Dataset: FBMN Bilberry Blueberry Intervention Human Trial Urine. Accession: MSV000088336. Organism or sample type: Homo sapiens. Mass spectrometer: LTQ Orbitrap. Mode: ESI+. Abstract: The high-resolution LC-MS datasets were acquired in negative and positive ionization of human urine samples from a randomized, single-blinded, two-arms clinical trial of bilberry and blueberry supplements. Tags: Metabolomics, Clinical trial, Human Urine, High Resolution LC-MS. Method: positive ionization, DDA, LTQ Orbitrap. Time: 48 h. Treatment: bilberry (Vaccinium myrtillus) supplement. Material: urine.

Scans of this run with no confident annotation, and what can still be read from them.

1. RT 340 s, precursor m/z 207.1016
main peaks [> 25 %]: 189.0908 [C12H13O2+],147.0802 [C10H11O+]
other peaks [≤ 25 %]: 161.0957 [C11H13O+],171.0803 [C12H11O+],70.9535,70.9510,165.0913 [C10H13O2+],71.0206,70.9814,197.2299,71.0090,70.9866,70.9958,71.0245,70.9709,197.1154,139.0385,145.0646,71.0620,70.9682,131.9592,200.0283,120.0789
Result: Ion C12H15O3+, likely [M+H]+ of C12H14O3; structure open.

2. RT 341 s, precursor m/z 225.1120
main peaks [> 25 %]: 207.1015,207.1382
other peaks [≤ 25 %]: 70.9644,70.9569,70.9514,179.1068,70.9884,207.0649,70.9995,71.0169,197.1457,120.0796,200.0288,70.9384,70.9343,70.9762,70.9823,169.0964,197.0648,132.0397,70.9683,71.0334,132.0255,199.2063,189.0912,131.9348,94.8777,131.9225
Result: Neutral losses: H2O to 207.1015, CH2O2 to 179.1068. Ranked ion formulas (unconfirmed): C12H17O4+ (score 0.59, explains 17%). The first would be C12H16O4 as [M+H]+. Assuming C12H17O4+: fragments: 207.1015 C12H15O3+, 189.0912 C12H13O2+, 179.1068 C11H15O2+.

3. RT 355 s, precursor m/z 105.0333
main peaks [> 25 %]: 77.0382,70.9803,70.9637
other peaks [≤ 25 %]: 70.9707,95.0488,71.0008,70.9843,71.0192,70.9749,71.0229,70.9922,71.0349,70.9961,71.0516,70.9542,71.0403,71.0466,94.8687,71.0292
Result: Composition C7H5O+; not identified further. Some main peaks are unassigned, so the spectrum may be mixed.
